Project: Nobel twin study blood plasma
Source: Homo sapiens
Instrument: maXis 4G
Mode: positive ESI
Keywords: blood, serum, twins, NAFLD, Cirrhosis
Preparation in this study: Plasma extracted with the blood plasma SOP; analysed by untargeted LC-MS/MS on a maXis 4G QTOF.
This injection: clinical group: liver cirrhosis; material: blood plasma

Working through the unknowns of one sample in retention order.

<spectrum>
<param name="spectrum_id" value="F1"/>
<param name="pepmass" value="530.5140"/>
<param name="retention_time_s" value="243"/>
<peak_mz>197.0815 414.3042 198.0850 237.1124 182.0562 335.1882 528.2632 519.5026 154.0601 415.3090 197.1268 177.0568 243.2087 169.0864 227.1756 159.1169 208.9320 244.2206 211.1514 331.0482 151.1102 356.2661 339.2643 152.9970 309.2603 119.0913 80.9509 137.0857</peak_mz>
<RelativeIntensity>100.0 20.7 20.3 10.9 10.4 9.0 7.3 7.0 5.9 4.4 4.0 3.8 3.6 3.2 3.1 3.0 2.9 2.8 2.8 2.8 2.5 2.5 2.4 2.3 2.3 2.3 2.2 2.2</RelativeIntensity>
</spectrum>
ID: Ranked ion formulas (unconfirmed): C32H68NO4+ (score 0.13, explains 36%).

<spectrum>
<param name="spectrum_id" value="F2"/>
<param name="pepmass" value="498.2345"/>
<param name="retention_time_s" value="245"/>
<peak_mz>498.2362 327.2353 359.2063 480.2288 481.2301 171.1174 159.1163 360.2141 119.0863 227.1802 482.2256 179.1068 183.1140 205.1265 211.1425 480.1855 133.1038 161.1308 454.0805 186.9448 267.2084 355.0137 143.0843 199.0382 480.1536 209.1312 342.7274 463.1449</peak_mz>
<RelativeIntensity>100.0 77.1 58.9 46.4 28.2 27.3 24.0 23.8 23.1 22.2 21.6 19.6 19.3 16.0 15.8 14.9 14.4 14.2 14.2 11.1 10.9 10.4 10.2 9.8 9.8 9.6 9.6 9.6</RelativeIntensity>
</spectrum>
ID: Small ions: 171.1174 C13H15+, 119.0863 C9H11+.

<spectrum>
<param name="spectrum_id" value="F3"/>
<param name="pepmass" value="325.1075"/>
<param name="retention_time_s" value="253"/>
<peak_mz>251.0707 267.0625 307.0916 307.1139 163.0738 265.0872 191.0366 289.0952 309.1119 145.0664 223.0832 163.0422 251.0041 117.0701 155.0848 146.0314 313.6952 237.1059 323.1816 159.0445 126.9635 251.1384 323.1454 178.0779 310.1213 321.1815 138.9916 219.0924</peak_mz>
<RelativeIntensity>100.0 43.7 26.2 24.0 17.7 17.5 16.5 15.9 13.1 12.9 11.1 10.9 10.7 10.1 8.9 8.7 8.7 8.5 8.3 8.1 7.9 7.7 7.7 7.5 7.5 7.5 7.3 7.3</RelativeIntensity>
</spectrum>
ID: Ion C19H17O5+, likely [M+H]+ of C19H16O5; structure open.

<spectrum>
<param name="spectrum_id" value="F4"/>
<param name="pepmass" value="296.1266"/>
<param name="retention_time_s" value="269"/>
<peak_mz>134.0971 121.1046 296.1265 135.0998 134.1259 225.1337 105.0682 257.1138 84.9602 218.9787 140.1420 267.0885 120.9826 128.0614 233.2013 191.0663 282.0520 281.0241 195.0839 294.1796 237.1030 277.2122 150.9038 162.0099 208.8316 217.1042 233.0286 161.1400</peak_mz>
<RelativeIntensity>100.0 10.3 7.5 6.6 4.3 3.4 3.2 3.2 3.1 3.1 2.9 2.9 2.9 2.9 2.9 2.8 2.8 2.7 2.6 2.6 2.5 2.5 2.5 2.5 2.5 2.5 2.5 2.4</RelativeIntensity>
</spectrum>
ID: [M+H]+ of C16H16F3NO; best candidate, uncertain: Norfluoxetine, NCCC(Oc1ccc(C(F)(F)F)cc1)c1ccccc1. Class: Benzene and substituted derivatives.
Candidates for C16H16F3NO [M+H]+, with the chance of each: Norfluoxetine, NCCC(Oc1ccc(C(F)(F)F)cc1)c1ccccc1 56%; other 44%

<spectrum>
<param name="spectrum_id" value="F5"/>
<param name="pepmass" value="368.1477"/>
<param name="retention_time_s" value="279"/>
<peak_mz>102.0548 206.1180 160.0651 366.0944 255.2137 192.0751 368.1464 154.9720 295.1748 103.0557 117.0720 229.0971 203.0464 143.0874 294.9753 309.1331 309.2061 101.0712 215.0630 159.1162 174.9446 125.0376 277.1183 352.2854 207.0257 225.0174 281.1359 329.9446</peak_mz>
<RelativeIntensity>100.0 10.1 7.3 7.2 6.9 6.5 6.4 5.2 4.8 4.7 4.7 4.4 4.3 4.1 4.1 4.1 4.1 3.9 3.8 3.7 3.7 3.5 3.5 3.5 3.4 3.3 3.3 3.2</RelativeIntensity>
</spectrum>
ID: [M+H]+ of C19H20F3NO3; best candidate, uncertain: CN(CCC(Oc1ccc(C(F)(F)F)cc1)c1ccccc1)CC(=O)O. Class: Benzene and substituted derivatives.
Fragment ions: 102.0548 = C4H8NO2+; 117.0720 = C6H10FO+; 143.0874 = C8H12FO+; 309.1331 = C17H19F2O3+ loss of C2H2FN; 368.1464 = precursor
Candidates for C19H20F3NO3 [M+H]+, with the chance of each: CN(CCC(Oc1ccc(C(F)(F)F)cc1)c1ccccc1)CC(=O)O 67%; other 33%

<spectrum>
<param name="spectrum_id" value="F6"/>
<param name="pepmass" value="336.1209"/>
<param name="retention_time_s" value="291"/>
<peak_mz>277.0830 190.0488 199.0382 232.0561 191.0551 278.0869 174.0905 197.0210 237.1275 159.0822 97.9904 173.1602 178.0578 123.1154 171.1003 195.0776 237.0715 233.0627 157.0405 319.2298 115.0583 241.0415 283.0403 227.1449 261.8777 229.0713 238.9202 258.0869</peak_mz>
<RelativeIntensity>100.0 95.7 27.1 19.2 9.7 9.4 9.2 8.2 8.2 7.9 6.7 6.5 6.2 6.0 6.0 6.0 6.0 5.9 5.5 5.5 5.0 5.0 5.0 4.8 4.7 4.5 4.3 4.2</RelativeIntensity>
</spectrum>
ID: Ion C18H17F3NO2+, likely [M+H]+ of C18H16F3NO2; structure open.
Fragment ions: 174.0905 = C11H12NO+ loss of C7H5F3O; 190.0488 = C8H7F3NO+ loss of C10H10O; 197.0210 = C10H4F3O+ loss of C8H13NO; 199.0382 = C10H6F3O+ loss of C8H11NO; 232.0561 = C13H8F2NO+ loss of C5H9FO; 237.1275 = C17H17O+ loss of CF3NO; 277.0830 = C16H12F3O+ loss of C2H5NO

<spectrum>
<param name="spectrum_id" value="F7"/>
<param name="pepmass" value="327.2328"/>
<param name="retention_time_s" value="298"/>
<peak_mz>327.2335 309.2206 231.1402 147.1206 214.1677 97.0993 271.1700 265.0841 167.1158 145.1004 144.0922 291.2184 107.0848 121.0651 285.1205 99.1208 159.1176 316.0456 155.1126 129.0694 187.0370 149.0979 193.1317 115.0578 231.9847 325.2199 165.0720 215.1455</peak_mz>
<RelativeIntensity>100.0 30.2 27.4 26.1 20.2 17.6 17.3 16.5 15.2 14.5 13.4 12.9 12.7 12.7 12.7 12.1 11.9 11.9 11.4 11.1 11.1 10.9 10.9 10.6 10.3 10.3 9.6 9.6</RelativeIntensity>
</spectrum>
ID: Precursor loses H2O to 309.2206, C4H8 to 271.1700. Small ions: 159.1176 C12H15+, 149.0979 C10H13O+.

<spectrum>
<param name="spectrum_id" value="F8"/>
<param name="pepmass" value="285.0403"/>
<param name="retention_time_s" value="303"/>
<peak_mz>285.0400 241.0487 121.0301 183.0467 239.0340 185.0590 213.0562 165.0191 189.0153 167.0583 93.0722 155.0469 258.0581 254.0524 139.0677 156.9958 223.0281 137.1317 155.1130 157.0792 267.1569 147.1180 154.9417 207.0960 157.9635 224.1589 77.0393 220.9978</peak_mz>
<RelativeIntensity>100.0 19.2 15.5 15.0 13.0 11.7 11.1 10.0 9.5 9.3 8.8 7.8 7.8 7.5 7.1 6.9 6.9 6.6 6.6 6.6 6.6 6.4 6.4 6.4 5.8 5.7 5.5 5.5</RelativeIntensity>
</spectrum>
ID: Composition C15H9O6+; not identified further.

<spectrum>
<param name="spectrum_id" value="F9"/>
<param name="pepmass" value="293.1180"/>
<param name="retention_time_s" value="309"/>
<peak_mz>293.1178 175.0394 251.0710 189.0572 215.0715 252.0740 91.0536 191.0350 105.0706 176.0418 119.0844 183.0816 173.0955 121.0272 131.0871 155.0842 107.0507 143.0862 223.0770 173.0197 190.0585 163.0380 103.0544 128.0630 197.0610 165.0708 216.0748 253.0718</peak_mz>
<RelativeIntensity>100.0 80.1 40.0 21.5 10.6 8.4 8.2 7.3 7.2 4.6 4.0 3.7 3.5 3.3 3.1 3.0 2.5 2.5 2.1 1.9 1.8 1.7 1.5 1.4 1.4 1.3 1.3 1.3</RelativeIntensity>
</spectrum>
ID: Ion C19H17O3+, likely [M+H]+ of C19H16O3; structure open. Class: Coumarins and derivatives.
Fragment ions: 91.0536 = C7H7+; 105.0706 = C8H9+ loss of C11H8O3; 173.0955 = C12H13O+ loss of C7H4O2; 175.0394 = C10H7O3+ loss of C9H10; 183.0816 = C13H11O+ loss of C6H6O2; 215.0715 = C13H11O3+ loss of C6H6; 251.0710 = C16H11O3+ loss of C3H6; 293.1178 = precursor
Candidates, with the chance of each: 2-methyl-4-phenyl-3,4-dihydro-2H-pyrano[3,2-c]chromen-5-one, CC1CC(c2ccccc2)c2c(c3ccccc3oc2=O)O1 as [M+H]+ 19%; S,R-Warfarin alcohol, CC(O)CC(c1ccccc1)c1c(O)c2ccccc2oc1=O as [M+H-H2O]+ 10%; other 71%

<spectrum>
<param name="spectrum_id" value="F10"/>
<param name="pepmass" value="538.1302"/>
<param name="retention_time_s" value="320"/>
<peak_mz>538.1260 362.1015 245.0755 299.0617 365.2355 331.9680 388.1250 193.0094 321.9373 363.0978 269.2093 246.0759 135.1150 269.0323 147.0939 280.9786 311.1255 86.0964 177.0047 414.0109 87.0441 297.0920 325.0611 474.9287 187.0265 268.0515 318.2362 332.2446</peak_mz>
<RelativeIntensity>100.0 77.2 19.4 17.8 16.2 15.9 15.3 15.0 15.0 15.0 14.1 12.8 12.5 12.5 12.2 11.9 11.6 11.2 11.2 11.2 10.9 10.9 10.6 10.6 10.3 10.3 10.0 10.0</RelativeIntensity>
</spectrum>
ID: Small ions: 87.0441 C4H7O2+, 86.0964 C5H12N+.

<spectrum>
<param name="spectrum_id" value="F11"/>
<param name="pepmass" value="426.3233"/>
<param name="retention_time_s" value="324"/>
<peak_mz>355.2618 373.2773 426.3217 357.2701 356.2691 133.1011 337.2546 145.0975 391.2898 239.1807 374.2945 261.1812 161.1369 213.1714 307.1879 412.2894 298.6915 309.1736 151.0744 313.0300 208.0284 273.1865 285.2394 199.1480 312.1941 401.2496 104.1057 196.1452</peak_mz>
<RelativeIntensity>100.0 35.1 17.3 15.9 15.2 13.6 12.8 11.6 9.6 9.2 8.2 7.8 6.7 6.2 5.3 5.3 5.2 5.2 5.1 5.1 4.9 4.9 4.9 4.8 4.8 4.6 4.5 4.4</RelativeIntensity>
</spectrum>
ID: [M+NH4]+ of C24H40O5; a weak lead is cholic acid, CC(CCC(=O)O)C1CCC2C3C(O)CC4CC(O)CCC4(C)C3CC(O)C12C or something close to it. Class: Steroids and steroid derivatives.
Fragment ions: 133.1011 = C10H13+; 199.1480 = C15H19+; 337.2546 = C24H33O+ loss of H11NO4; 355.2618 = C24H35O2+ loss of H9NO3; 373.2773 = C24H37O3+ loss of 2 H2O + NH3; 426.3217 = precursor
Candidates for C24H40O5 [M+NH4]+, with the chance of each: cholic acid, CC(CCC(=O)O)C1CCC2C3C(O)CC4CC(O)CCC4(C)C3CC(O)C12C 10%; 1beta,3alpha,7alpha-Trihydroxy-5beta-cholan-24-oic Acid, CC(CCC(=O)O)C1CCC2C3C(O)CC4CC(O)CC(O)C4(C)C3CCC12C 9%; 1,3,12-Trihydroxycholan-24-oic acid, CC(CCC(=O)O)C1CCC2C3CCC4CC(O)CC(O)C4(C)C3CC(O)C12C 9%; avicholic acid, CC(CCC(=O)O)C1C(O)CC2C3C(O)CC4CC(O)CCC4(C)C3CCC21C 7%; CC(CCC(=O)O)C1CC(O)C2C3CCC4CC(O)CCC4(C)C3C(O)CC12C 6%; other 59%

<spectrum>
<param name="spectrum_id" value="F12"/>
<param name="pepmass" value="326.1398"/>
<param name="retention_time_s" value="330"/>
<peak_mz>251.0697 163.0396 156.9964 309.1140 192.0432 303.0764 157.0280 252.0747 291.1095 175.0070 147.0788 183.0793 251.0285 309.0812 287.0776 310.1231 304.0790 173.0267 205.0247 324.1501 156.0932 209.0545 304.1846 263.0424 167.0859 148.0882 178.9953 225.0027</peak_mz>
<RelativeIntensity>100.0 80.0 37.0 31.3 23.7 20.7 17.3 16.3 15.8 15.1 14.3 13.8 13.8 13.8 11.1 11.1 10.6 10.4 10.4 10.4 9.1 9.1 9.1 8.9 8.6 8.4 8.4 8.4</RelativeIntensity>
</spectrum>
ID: Ion C19H20NO4+, likely [M+H]+ of C19H19NO4; structure open. Class: Coumarins and derivatives.
Fragment ions: 163.0396 = C9H7O3+ loss of C10H13NO; 167.0859 = C13H11+ loss of C6H9NO4; 251.0697 = C16H11O3+ loss of C3H9NO; 309.1140 = C19H17O4+ loss of NH3

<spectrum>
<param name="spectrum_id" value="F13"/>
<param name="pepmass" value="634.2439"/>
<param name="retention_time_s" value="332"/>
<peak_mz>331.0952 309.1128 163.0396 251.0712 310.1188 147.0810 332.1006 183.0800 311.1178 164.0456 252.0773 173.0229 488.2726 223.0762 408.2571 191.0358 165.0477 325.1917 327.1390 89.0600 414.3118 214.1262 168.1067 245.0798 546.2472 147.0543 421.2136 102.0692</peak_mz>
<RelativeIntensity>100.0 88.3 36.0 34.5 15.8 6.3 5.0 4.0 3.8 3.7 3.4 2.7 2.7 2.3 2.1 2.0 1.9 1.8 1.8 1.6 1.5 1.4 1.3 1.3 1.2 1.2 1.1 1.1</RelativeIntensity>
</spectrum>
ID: Tentative composition C38H36NO8+. Another ion of the same compound would help confirm this.
Fragment ions: 147.0810 = C10H11O+; 163.0396 = C9H7O3+; 251.0712 = C16H11O3+; 309.1128 = C19H17O4+; 331.0952 = C21H15O4+

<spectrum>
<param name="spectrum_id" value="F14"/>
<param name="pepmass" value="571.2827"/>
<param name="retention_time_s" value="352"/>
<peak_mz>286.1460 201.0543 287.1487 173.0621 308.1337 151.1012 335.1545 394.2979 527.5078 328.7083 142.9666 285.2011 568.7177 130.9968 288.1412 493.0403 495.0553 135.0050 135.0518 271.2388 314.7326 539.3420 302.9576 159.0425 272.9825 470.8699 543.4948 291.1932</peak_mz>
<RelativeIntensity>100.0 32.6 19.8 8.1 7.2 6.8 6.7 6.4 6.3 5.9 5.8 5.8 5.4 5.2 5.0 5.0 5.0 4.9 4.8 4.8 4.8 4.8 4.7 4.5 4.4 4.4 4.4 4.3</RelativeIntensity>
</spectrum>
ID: Tentative composition C34H39N2O6+.
Fragment ions: 130.9968 = C4H3O5+; 135.0050 = C2H3N2O5+; 201.0543 = C12H9O3+; 286.1460 = C17H20NO3+; 288.1412 = C20H18NO+; 291.1932 = C13H27N2O5+; 335.1545 = C24H19N2+

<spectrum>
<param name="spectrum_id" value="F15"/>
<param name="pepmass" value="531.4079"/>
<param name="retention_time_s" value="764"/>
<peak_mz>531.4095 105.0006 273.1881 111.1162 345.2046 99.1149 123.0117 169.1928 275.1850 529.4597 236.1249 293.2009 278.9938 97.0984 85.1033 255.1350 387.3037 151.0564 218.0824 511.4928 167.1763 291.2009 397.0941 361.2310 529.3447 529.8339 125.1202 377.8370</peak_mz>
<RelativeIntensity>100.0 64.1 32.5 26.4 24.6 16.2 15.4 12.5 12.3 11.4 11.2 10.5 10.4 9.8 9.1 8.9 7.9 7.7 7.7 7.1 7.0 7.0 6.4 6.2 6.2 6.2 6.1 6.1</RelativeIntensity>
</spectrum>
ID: Likely CCCCCCCCCCCCOC(=O)CCSCCC(=O)OCCCCCCC(O)CCCCC or a close isomer (C30H58O5S, [M+H]+).
Fragment ions: 105.0006 = C3H5O2S+; 111.1162 = C8H15+; 123.0117 = C3H7O3S+; 291.2009 = C15H31O3S+; 531.4095 = precursor
Candidates for C30H58O5S [M+H]+, with the chance of each: Didodecyl 3,3'-sulphinylbispropionate, CCCCCCCCCCCCOC(=O)CC[S+]([O-])CCC(=O)OCCCCCCCCCCCC 22%; CCCCCCCCCCCCOC(=O)CCSCCC(=O)OCCCCCCC(O)CCCCC 20%; other 58%

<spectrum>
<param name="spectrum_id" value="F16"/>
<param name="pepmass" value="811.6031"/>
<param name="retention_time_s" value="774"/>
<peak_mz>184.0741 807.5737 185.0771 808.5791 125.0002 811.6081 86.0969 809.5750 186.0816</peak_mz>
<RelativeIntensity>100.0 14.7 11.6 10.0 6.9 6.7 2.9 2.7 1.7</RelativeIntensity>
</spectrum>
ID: A weak lead: PC 38:4, C46H84NO8P, [M+H]+. The selected precursor is its M+1 isotope peak.

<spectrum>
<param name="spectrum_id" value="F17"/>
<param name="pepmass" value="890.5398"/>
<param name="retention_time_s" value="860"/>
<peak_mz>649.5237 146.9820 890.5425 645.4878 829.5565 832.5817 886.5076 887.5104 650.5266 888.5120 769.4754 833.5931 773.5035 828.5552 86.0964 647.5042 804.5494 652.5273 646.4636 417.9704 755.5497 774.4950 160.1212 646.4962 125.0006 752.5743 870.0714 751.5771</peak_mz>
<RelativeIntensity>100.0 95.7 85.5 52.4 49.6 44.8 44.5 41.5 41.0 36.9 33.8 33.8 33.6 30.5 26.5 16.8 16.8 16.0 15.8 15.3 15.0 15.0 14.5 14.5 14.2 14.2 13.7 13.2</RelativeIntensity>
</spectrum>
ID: Small ions: 86.0964 C5H12N+.

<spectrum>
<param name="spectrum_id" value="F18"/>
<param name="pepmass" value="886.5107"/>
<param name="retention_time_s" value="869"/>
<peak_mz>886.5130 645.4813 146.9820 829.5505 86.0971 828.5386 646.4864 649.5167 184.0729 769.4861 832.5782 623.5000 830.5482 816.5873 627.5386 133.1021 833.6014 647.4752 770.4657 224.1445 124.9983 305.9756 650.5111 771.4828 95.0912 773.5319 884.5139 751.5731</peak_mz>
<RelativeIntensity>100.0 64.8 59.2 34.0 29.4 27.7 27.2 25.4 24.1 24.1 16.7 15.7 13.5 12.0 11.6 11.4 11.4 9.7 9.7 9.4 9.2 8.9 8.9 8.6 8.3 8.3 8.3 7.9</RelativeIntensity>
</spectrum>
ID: Small ions: 133.1021 C10H13+, 86.0971 C5H12N+.
